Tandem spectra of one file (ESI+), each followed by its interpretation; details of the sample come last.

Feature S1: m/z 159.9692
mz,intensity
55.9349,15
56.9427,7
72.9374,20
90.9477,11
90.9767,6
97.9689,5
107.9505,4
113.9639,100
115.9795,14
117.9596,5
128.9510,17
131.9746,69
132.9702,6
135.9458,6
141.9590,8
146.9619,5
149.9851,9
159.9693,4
Reads as inorganic or metal-containing ion. Estimated probability 0.80. RT = 504 s

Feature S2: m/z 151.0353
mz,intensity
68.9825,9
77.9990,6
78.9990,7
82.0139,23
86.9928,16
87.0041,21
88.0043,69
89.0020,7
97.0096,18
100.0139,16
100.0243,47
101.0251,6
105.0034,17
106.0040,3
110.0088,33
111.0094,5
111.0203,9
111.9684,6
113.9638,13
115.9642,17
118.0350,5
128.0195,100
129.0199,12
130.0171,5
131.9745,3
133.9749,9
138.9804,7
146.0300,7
Likely magnesium adduct ion: MgC5H7N2O2+. This scan alone may not settle the call. Estimated probability 0.77. RT = 504 s

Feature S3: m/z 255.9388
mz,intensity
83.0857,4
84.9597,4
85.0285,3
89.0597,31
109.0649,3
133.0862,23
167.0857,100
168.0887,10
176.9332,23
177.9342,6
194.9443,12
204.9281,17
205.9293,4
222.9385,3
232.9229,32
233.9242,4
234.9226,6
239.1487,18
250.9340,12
Formula: undetermined. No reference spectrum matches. RT = 504 s

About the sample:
Sample origin: Homo sapiens
Mass spectrometer: Q Exactive
Study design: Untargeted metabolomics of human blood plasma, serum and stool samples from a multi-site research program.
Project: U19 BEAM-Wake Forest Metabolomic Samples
